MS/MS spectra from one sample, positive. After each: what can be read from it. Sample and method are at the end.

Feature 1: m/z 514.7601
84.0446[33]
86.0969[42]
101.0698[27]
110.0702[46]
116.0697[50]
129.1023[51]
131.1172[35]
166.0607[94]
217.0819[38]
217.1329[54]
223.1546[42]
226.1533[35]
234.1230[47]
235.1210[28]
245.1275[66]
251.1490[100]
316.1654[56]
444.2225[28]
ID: By mass alone: 116.0697 C5H10NO2+, 86.0969 C5H12N+, 84.0446 C4H6NO+. Retention 3.2 min.

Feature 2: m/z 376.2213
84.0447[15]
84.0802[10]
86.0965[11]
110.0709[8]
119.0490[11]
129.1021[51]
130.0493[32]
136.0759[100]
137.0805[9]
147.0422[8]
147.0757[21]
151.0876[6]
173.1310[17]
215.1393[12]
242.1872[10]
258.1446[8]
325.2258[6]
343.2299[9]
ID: By mass alone: 147.0757 C5H11N2O3+, 136.0759 C8H10NO+, 130.0493 C5H8NO3+, 110.0709 C5H8N3+, 86.0965 C5H12N+, 84.0802 C5H10N+, 84.0447 C4H6NO+. Retention 2.8 min.

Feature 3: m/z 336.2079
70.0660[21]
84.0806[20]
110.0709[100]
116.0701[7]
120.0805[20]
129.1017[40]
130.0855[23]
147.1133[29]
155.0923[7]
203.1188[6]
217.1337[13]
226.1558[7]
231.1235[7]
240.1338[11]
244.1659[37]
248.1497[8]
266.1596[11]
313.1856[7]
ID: By mass alone: 120.0805 C8H10N+, 116.0701 C5H10NO2+, 110.0709 C5H8N3+, 84.0806 C5H10N+. Retention 2.9 min.

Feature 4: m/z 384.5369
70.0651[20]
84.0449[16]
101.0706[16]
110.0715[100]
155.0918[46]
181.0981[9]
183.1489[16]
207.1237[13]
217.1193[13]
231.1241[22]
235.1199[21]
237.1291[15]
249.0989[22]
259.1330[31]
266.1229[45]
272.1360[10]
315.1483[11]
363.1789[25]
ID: By mass alone: 155.0918 C6H11N4O+, 101.0706 C4H9N2O+, 84.0449 C4H6NO+, 70.0651 C4H8N+. Retention 2.9 min.

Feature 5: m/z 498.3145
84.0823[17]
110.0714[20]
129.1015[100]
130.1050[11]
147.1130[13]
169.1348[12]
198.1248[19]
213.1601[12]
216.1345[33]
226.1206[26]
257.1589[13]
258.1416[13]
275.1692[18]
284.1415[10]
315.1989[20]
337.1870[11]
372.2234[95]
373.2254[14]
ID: By mass alone: 147.1130 C6H15N2O2+. Retention 3.1 min.

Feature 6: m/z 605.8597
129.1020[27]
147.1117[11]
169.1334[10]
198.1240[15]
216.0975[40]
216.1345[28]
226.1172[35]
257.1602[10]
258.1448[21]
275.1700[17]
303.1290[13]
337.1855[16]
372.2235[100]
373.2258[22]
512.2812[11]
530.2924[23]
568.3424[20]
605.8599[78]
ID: By mass alone: 169.1334 C9H17N2O+. Retention 3.2 min.

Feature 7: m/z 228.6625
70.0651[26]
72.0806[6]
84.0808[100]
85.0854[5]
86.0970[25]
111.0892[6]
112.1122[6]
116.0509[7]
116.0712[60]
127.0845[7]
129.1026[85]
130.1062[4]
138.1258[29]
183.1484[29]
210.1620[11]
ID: Unassigned. Retention 2.0 min.

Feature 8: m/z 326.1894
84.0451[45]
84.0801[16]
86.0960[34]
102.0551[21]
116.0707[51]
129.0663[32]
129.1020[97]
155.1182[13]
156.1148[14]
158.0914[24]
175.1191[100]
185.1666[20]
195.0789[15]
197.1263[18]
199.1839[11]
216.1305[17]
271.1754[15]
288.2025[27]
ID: By mass alone: 155.1182 C8H15N2O+, 116.0707 C5H10NO2+, 102.0551 C4H8NO2+, 86.0960 C5H12N+, 84.0801 C5H10N+. Retention 2.8 min.

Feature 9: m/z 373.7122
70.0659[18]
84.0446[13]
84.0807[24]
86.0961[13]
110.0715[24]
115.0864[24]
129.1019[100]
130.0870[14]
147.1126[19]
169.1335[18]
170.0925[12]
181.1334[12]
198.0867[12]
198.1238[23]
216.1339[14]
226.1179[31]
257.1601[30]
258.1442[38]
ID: By mass alone: 169.1335 C9H17N2O+, 147.1126 C6H15N2O2+, 115.0864 C5H11N2O+, 86.0961 C5H12N+, 84.0807 C5H10N+, 84.0446 C4H6NO+. Retention 3.1 min.

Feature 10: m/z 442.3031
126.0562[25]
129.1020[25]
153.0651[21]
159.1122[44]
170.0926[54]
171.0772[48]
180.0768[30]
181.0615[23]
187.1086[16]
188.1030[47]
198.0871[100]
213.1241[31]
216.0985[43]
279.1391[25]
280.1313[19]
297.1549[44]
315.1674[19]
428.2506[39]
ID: Not annotated. Retention 3.0 min.

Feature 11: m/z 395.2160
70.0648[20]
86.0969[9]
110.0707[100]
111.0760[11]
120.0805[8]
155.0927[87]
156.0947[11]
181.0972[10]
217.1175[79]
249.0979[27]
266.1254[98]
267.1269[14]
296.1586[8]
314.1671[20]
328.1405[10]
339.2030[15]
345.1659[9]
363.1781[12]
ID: Formula candidates: C19H28N6NaO2+, score 0.38. By mass alone: 155.0927 C6H11N4O+, 120.0805 C8H10N+, 110.0707 C5H8N3+, 86.0969 C5H12N+, 70.0648 C4H8N+. Retention 2.8 min.

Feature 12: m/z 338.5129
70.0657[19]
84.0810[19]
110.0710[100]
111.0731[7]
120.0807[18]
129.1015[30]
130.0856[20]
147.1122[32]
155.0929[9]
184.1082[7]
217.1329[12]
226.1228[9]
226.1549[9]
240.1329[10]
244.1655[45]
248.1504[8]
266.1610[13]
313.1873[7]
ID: By mass alone: 120.0807 C8H10N+, 110.0710 C5H8N3+, 84.0810 C5H10N+, 70.0657 C4H8N+. Retention 2.9 min.

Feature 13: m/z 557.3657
116.0701[14] C5H10NO2+
129.1021[49]
185.1642[14] C10H21N2O+
213.1601[10] C11H21N2O2+
229.1549[15] C11H21N2O3+
230.1495[88] C10H20N3O3+
231.1530[11]
256.1659[31] C12H22N3O3+
270.1814[12] C13H24N3O3+
311.2073[28]
329.2183[100] C15H29N4O4+
330.2221[22]
341.2546[15] C17H33N4O3+
369.2498[40] C18H33N4O4+
414.3079[21] C20H40N5O4+
442.3022[72] C21H40N5O5+
443.3049[19]
557.3654[31] precursor
ID: Tentatively CCC(C)C(NC(=O)C(NC(=O)C(CCCCN)NC(=O)C(N)C(C)O)C(C)C)C(=O)N1CCCC1C(=O)O or a related isomer (C26H48N6O7, [M+H]+). Retention 2.9 min.
Chance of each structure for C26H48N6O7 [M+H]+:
- 0.16 CCC(C)C(NC(=O)C(NC(=O)C(CCCCN)NC(=O)C(N)C(C)O)C(C)C)C(=O)N1CCCC1C(=O)O
- 0.84 not listed

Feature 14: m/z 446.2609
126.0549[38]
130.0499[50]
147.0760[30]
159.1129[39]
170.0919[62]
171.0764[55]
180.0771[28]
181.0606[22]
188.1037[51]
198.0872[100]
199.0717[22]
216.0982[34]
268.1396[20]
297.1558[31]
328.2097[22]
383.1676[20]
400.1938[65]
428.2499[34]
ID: Formula candidates: C19H36N5O7+, score 0.36. Losses from the precursor: H2O to 428.2499. By mass alone: 171.0764 C7H11N2O3+, 170.0919 C7H12N3O2+, 159.1129 C7H15N2O2+, 147.0760 C5H11N2O3+, 130.0499 C5H8NO3+, 126.0549 C6H8NO2+. Retention 3.0 min.

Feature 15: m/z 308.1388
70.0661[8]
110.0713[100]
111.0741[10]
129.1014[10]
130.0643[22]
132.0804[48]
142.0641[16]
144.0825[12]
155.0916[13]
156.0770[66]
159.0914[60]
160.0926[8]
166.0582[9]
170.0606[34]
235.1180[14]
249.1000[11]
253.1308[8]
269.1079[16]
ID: Formula candidates: C18H18N3O2+, score 0.24. By mass alone: 159.0914 C10H11N2+, 132.0804 C9H10N+, 130.0643 C9H8N+, 110.0713 C5H8N3+. Retention 2.9 min.

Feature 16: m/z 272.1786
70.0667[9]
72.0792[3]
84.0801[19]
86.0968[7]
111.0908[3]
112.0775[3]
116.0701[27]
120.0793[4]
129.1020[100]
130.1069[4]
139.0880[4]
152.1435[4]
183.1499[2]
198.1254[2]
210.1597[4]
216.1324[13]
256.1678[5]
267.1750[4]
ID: By mass alone: 86.0968 C5H12N+, 84.0801 C5H10N+. Retention 2.7 min.

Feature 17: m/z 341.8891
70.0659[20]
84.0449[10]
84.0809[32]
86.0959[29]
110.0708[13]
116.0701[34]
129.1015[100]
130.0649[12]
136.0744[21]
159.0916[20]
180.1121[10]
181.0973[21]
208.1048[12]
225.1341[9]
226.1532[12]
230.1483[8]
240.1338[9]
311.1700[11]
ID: By mass alone: 130.0649 C9H8N+, 116.0701 C5H10NO2+, 110.0708 C5H8N3+, 86.0959 C5H12N+, 84.0809 C5H10N+, 84.0449 C4H6NO+. Retention 3.2 min.

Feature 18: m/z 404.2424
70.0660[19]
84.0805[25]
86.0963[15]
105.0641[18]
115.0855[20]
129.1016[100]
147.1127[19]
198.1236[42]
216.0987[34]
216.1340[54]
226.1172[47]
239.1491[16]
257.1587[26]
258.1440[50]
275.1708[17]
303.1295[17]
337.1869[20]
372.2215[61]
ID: By mass alone: 147.1127 C6H15N2O2+, 86.0963 C5H12N+, 84.0805 C5H10N+. Retention 3.2 min.

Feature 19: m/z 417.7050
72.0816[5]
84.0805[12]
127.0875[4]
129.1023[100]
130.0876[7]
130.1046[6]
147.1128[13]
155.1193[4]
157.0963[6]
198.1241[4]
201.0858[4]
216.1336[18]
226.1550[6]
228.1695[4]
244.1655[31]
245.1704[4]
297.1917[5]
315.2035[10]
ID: By mass alone: 147.1128 C6H15N2O2+, 84.0805 C5H10N+. Retention 1.7 min.

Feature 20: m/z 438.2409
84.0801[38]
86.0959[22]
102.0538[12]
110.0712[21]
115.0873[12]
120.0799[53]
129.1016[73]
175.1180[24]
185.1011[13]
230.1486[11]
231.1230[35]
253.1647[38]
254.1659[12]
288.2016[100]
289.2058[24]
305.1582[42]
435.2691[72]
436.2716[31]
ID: By mass alone: 120.0799 C8H10N+, 110.0712 C5H8N3+, 86.0959 C5H12N+, 84.0801 C5H10N+. Retention 3.3 min.

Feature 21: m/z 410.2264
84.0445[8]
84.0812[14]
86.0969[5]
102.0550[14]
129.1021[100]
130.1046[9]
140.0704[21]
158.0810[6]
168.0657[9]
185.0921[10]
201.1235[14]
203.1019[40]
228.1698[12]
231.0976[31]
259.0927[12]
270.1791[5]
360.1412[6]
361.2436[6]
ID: By mass alone: 168.0657 C8H10NO3+, 158.0810 C7H12NO3+, 140.0704 C7H10NO2+, 102.0550 C4H8NO2+, 86.0969 C5H12N+, 84.0812 C5H10N+, 84.0445 C4H6NO+. Retention 3.0 min.

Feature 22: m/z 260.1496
103.0534[12] C8H7+
116.0707[21] C5H10NO2+
120.0804[100] C8H10N+
121.0843[4]
171.0370[3]
189.0449[3]
207.0548[3]
ID: Tentative composition C12H22NO5+. Class: Carboxylic acids and derivatives. Retention 2.2 min.

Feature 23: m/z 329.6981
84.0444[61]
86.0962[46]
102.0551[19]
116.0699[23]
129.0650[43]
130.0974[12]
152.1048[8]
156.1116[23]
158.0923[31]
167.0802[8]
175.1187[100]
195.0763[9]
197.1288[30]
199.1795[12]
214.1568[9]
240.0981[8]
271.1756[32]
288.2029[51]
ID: By mass alone: 129.0650 C5H9N2O2+, 116.0699 C5H10NO2+, 102.0551 C4H8NO2+, 86.0962 C5H12N+, 84.0444 C4H6NO+. Retention 2.8 min.

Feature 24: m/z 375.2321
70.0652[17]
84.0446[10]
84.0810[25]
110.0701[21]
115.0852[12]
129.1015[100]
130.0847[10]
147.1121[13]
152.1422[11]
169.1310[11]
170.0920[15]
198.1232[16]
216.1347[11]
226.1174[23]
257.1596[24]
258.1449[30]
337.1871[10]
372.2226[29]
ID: By mass alone: 170.0920 C7H12N3O2+, 147.1121 C6H15N2O2+, 84.0810 C5H10N+, 84.0446 C4H6NO+, 70.0652 C4H8N+. Retention 3.2 min.

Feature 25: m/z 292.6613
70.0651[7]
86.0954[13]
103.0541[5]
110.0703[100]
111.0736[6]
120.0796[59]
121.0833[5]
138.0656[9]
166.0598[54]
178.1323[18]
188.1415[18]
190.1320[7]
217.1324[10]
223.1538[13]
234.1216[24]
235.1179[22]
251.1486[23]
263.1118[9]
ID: By mass alone: 70.0651 C4H8N+. Retention 3.3 min.

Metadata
Source given for the study: food fermentation metagenome
Instrument: maXis
Preparation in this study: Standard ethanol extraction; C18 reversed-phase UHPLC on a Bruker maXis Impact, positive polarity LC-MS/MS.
Extract: ethanol
Material: bloomy cheese
Method: C18 RP-UHPLC, positive, maXis Impact
Food category: Cheese_cow_soft_bloomy
Dataset: GFOP - Food - Plate7 cheese
